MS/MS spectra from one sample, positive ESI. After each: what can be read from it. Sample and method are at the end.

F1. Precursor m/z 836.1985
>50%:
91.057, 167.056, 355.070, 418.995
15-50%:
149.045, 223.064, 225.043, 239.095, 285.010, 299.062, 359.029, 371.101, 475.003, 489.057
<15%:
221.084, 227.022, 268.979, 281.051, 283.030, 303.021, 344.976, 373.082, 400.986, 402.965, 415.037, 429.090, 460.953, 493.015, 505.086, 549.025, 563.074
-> Likely siloxane background ion. It comes off at 651 s.

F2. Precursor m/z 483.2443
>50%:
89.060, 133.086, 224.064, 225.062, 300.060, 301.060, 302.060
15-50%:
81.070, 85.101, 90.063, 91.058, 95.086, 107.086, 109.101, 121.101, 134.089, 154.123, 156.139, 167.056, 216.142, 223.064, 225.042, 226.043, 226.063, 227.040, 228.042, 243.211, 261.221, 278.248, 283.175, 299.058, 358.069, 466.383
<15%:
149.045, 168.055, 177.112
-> Fragments with one fitting formula: 168.055 C10H6N3+, 156.139 C9H18NO+, 154.123 C9H16NO+, 149.045 C6H5N4O+, 133.086 C6H13O3+, 109.101 C8H13+, 107.086 C8H11+, 95.086 C7H11+, 89.060 C4H9O2+, 85.101 C6H13+, 81.070 C6H9+. It comes off at 657 s.

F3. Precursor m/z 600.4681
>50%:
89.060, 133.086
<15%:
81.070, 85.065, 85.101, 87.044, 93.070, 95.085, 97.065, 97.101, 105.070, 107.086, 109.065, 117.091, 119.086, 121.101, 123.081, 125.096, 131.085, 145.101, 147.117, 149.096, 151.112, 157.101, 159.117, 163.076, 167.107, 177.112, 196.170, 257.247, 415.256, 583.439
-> [M+NH4]+ of C30H62O10; a weak lead is Polidocanol, CCCCCCCCCCCCOCCOCCOCCOCCOCCOCCOCCOCCOCCO or something close to it. A better scan would help confirm this. It comes off at 656 s.
Possible structures for C30H62O10 [M+NH4]+ (probability): 58% Polidocanol, CCCCCCCCCCCCOCCOCCOCCOCCOCCOCCOCCOCCOCCO; 3% CCCCCCOCCOCCOCCOCCOCCOCCOCCOCCOCCOCCCCCC; 39% something else
Assigned peaks: 81.070 C6H9+; 85.065 C5H9O+; 85.101 C6H13+; 87.044 C4H7O2+; 89.060 C4H9O2+; 93.070 C7H9+; 95.085 C7H11+; 107.086 C8H11+; 109.065 C7H9O+; 117.091 C6H13O2+; 131.085 C10H11+; 133.086 C6H13O3+; 149.096 C10H13O+; 177.112 C8H17O4+; 257.247 C16H33O2+

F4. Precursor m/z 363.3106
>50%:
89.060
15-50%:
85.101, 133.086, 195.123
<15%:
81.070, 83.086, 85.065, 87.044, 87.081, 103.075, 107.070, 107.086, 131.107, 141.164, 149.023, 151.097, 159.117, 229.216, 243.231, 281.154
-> [M+H]+ of C20H42O5; a weak lead is 3,6,9,12-Tetraoxatetracosan-1-ol, CCCCCCCCCCCCOCCOCCOCCOCCO or something close to it. Class: Organooxygen compounds. It comes off at 655 s.
Possible structures for C20H42O5 [M+H]+ (probability): 29% 3,6,9,12-Tetraoxatetracosan-1-ol, CCCCCCCCCCCCOCCOCCOCCOCCO; 3% 2-[2-[2-[2-(3-methylundecoxy)ethoxy]ethoxy]ethoxy]ethanol, CCCCCCCCC(C)CCOCCOCCOCCOCCO; 68% something else
Assigned peaks: 83.086 C6H11+; 85.065 C5H9O+; 85.101 C6H13+; 87.044 C4H7O2+; 87.081 C5H11O+; 103.075 C5H11O2+; 131.107 C7H15O2+; 151.097 C6H15O4+; 159.117 C12H15+; 195.123 C8H19O5+

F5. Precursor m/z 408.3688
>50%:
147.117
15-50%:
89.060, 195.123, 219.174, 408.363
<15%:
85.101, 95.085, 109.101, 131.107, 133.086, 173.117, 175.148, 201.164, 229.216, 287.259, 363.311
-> Tentative composition C22H50NO5+. It comes off at 654 s.
Possible structures for C22H46O5 [M+NH4]+ (probability): 27% 2-[2-[2-(2-tetradecoxyethoxy)ethoxy]ethoxy]ethanol, CCCCCCCCCCCCCCOCCOCCOCCOCCO; 73% something else
Assigned peaks: 85.101 C6H13+; 131.107 C7H15O2+; 147.117 C11H15+; 173.117 C9H17O3+; 175.148 C13H19+; 195.123 C8H19O5+; 201.164 C15H21+; 219.174 C15H23O+; 363.311 C20H43O5+ (loss of C2H7N)

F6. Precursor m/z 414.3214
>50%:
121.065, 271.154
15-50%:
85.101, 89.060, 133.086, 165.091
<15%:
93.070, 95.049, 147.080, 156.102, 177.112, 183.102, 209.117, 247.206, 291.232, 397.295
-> C23H44NO5+; most likely C23H40O5 as [M+NH4]+. No structure assigned. It comes off at 648 s.
Possible structures for C23H40O5 [M+NH4]+ (probability): 30% CCCCCCC(C)(C)c1ccc(OCCOCCOCCOCCO)cc1; 70% something else
Assigned peaks: 85.101 C6H13+; 93.070 C7H9+; 121.065 C8H9O+; 147.080 C10H11O+; 165.091 C10H13O2+; 183.102 C10H15O3+; 209.117 C12H17O3+; 271.154 C14H23O5+; 397.295 C23H41O5+ (loss of NH3)

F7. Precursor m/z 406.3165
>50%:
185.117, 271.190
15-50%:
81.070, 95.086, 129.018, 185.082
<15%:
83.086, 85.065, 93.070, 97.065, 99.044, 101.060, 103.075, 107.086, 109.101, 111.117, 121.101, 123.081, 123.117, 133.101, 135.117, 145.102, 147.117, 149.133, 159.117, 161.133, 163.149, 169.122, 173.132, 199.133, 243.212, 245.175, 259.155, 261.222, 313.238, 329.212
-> Tentative composition C21H44NO6+. It comes off at 656 s.
Assigned peaks: 81.070 C6H9+; 83.086 C6H11+; 85.065 C5H9O+; 93.070 C7H9+; 95.086 C7H11+; 97.065 C6H9O+; 99.044 C5H7O2+; 101.060 C5H9O2+; 103.075 C5H11O2+; 107.086 C8H11+; 109.101 C8H13+; 111.117 C8H15+; 123.081 C8H11O+; 123.117 C9H15+; 129.018 C5H5O4+; 133.101 C10H13+; 135.117 C10H15+; 145.102 C11H13+; 147.117 C11H15+; 149.133 C11H17+; 159.117 C12H15+; 161.133 C12H17+; 163.149 C12H19+; 169.122 C10H17O2+; 173.132 C13H17+; 185.082 C9H13O4+; 185.117 C10H17O3+; 199.133 C11H19O3+; 243.212 C18H27+; 245.175 C13H25O4+; 261.222 C18H29O+; 313.238 C18H33O4+ (loss of C3H11NO2)

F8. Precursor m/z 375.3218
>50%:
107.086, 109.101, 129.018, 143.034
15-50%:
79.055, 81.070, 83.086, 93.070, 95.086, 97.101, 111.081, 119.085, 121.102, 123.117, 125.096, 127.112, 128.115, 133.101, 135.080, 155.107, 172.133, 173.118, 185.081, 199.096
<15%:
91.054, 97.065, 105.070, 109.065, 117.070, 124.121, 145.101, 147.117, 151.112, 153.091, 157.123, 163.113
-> Tentative composition C20H43N2O4+. This ion alone may not settle the call. It comes off at 647 s.
Assigned peaks: 79.055 C6H7+; 81.070 C6H9+; 83.086 C6H11+; 91.054 C7H7+; 93.070 C7H9+; 95.086 C7H11+; 97.065 C6H9O+; 97.101 C7H13+; 105.070 C8H9+; 107.086 C8H11+; 109.065 C7H9O+; 109.101 C8H13+; 111.081 C7H11O+; 117.070 C9H9+; 119.085 C9H11+; 123.117 C9H15+; 125.096 C8H13O+; 127.112 C8H15O+; 129.018 C5H5O4+; 133.101 C10H13+; 135.080 C9H11O+; 143.034 C6H7O4+; 145.101 C11H13+; 147.117 C11H15+; 151.112 C10H15O+; 153.091 C9H13O2+; 155.107 C9H15O2+; 157.123 C9H17O2+; 163.113 C11H15O+; 172.133 C9H18NO2+; 173.118 C9H17O3+; 185.081 C9H13O4+; 199.096 C10H15O4+

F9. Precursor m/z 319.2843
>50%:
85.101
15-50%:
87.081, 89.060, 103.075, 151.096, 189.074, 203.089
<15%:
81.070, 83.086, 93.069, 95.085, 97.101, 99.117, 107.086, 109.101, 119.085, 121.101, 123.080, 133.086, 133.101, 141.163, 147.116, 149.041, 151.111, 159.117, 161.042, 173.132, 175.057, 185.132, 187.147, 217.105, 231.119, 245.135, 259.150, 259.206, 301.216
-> [M+H]+ of C18H38O4; a weak lead is Triethylene Glycol Monododecyl Ether, CCCCCCCCCCCCOCCOCCOCCO or something close to it. It comes off at 658 s.
Assigned peaks: 81.070 C6H9+; 83.086 C6H11+; 85.101 C6H13+; 87.081 C5H11O+; 93.069 C7H9+; 95.085 C7H11+; 97.101 C7H13+; 99.117 C7H15+; 103.075 C5H11O2+; 107.086 C8H11+; 109.101 C8H13+; 119.085 C9H11+; 123.080 C8H11O+; 133.101 C10H13+; 141.163 C10H21+; 147.116 C11H15+; 151.096 C6H15O4+; 151.111 C10H15O+

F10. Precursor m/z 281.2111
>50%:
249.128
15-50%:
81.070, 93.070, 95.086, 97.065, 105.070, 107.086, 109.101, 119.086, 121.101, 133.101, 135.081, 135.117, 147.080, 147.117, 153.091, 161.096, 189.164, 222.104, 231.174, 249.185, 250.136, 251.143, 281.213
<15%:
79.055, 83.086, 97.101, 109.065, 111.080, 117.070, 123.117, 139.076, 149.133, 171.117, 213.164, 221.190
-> Composition C17H29O3+; not identified further. It comes off at 649 s.
Assigned peaks: 79.055 C6H7+; 81.070 C6H9+; 83.086 C6H11+; 93.070 C7H9+; 95.086 C7H11+; 97.065 C6H9O+; 97.101 C7H13+; 105.070 C8H9+; 107.086 C8H11+; 109.065 C7H9O+; 109.101 C8H13+; 111.080 C7H11O+; 117.070 C9H9+; 119.086 C9H11+; 123.117 C9H15+; 133.101 C10H13+; 135.081 C9H11O+; 135.117 C10H15+; 139.076 C8H11O2+; 147.080 C10H11O+; 147.117 C11H15+; 149.133 C11H17+; 153.091 C9H13O2+; 189.164 C14H21+ (loss of C3H8O3); 213.164 C16H21+ (loss of CH8O3); 221.190 C15H25O+ (loss of C2H4O2); 231.174 C16H23O+ (loss of CH6O2); 249.185 C16H25O2+ (loss of CH4O); 281.213 C17H29O3+ precursor

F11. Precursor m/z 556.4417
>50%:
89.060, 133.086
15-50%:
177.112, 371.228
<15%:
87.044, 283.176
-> Likely Octaethylene glycol monododecyl ether, CCCCCCCCCCCCOCCOCCOCCOCCOCCOCCOCCOCCO or a close isomer (C28H58O9, [M+NH4]+). Class: Organooxygen compounds. It comes off at 652 s.
Possible structures for C28H58O9 [M+NH4]+ (probability): 74% Octaethylene glycol monododecyl ether, CCCCCCCCCCCCOCCOCCOCCOCCOCCOCCOCCOCCO; 26% something else
Assigned peaks: 87.044 C4H7O2+; 89.060 C4H9O2+; 133.086 C6H13O3+; 177.112 C8H17O4+; 371.228 C16H35O9+

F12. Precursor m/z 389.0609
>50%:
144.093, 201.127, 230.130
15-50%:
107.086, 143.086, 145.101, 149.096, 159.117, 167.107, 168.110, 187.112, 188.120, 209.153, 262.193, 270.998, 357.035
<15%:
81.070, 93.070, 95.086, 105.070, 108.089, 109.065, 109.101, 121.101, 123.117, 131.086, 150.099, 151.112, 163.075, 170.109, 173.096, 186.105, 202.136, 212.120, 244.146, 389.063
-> Mass differences fit CH4O to 357.035. Fragments with one fitting formula: 167.107 C10H15O2+, 159.117 C12H15+, 151.112 C10H15O+, 149.096 C10H13O+, 145.101 C11H13+, 143.086 C11H11+, 131.086 C10H11+, 123.117 C9H15+, 109.101 C8H13+, 109.065 C7H9O+, 107.086 C8H11+, 105.070 C8H9+, 95.086 C7H11+, 93.070 C7H9+, 81.070 C6H9+. Formula candidates: C17H18BrN4O2+ (score 0.32, explains 81%); C20H18ClO4S+ (score 0.20, explains 87%). It comes off at 648 s.

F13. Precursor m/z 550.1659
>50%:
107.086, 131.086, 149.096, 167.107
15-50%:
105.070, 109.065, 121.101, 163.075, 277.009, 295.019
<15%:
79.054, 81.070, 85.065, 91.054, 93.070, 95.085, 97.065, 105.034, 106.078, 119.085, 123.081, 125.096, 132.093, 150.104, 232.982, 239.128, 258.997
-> Fragments with one fitting formula: 167.107 C10H15O2+, 149.096 C10H13O+, 131.086 C10H11+, 109.065 C7H9O+, 107.086 C8H11+, 105.070 C8H9+, 93.070 C7H9+, 91.054 C7H7+, 85.065 C5H9O+, 81.070 C6H9+, 79.054 C6H7+. Formula candidates: C20H34NNaO13P+ (score 0.21, explains 100%). It comes off at 650 s.

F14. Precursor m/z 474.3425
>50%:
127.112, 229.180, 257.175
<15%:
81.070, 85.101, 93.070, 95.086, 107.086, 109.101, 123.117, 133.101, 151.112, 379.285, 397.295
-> Tentative composition C25H48NO7+. It comes off at 655 s.
Assigned peaks: 85.101 C6H13+; 93.070 C7H9+; 107.086 C8H11+; 123.117 C9H15+; 127.112 C8H15O+; 133.101 C10H13+; 151.112 C10H15O+; 229.180 C13H25O3+; 257.175 C14H25O4+; 379.285 C23H39O4+ (loss of C2H9NO3); 397.295 C23H41O5+ (loss of C2H7NO2)

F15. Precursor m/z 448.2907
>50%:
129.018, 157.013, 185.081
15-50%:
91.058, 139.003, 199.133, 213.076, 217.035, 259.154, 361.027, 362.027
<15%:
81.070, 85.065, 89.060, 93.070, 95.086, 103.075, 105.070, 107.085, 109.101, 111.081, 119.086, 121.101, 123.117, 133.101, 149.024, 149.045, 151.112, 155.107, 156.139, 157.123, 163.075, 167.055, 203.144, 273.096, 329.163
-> Tentative composition C22H42NO8+. It comes off at 657 s.
Assigned peaks: 81.070 C6H9+; 85.065 C5H9O+; 89.060 C4H9O2+; 93.070 C7H9+; 95.086 C7H11+; 103.075 C5H11O2+; 105.070 C8H9+; 107.085 C8H11+; 109.101 C8H13+; 111.081 C7H11O+; 119.086 C9H11+; 123.117 C9H15+; 129.018 C5H5O4+; 133.101 C10H13+; 149.024 C8H5O3+; 149.045 C5H9O5+; 151.112 C10H15O+; 155.107 C9H15O2+; 156.139 C9H18NO+; 157.013 C6H5O5+; 157.123 C9H17O2+; 163.075 C10H11O2+; 167.055 C5H11O6+; 185.081 C9H13O4+; 199.133 C11H19O3+; 203.144 C14H19O+; 213.076 C10H13O5+; 217.035 C8H9O7+; 259.154 C13H23O5+

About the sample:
Source given for the study: environmental samples
Instrument: Q Exactive
Study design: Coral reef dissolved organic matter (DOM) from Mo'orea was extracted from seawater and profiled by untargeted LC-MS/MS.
Setting: coral reef, Mo'orea
Material: seawater DOM (PPL extract)
Method: Q Exactive LC-MS/MS, PPL extract
Dataset: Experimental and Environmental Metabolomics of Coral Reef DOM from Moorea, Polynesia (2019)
